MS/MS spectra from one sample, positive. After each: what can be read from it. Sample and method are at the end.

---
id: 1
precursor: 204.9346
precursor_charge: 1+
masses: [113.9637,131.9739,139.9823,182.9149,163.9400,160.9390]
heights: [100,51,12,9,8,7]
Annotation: Reads as inorganic or metal-containing ion. Confidence 0.80. tR 388 s.

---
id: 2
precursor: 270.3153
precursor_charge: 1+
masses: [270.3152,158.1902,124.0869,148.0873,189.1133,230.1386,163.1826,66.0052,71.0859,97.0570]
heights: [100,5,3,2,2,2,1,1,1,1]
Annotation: Ion formula C18H40N+; adduct and structure open. tR 352 s.

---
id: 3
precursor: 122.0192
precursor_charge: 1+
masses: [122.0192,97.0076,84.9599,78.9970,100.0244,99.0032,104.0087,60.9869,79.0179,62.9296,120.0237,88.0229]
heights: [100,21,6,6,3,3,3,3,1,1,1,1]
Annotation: Precursor loses H2O to 104.0087. No formula scored well. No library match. tR 587 s.

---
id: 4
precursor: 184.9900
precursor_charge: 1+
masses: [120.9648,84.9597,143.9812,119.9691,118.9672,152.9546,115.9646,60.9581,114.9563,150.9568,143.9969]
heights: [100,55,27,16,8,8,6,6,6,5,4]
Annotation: Reads as inorganic or metal-containing ion. Confidence 0.80. tR 120 s.

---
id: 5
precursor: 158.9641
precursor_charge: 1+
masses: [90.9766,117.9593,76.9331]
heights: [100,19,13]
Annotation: Reads as inorganic or metal-containing ion. Confidence 0.80. tR 224 s.

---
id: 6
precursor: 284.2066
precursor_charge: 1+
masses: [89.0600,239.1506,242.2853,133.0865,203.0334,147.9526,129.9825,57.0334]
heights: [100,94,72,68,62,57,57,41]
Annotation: Tentative composition C12H30NO6+. The call may need more than this one scan. tR 344 s.

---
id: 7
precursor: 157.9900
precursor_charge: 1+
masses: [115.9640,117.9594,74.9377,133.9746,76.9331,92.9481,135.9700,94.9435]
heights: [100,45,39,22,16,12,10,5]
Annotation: Reads as inorganic or metal-containing ion. Confidence 0.80. tR 358 s.

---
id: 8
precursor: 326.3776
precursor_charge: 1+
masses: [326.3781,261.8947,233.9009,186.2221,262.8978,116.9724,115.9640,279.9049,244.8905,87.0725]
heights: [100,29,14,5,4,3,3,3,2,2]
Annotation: Tentative composition C22H48N+. tR 353 s.

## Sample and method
Acquired on: Q Exactive
Sample: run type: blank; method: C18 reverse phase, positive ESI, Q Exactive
Title: ABX 3D Mouse Plates 17-21
MassIVE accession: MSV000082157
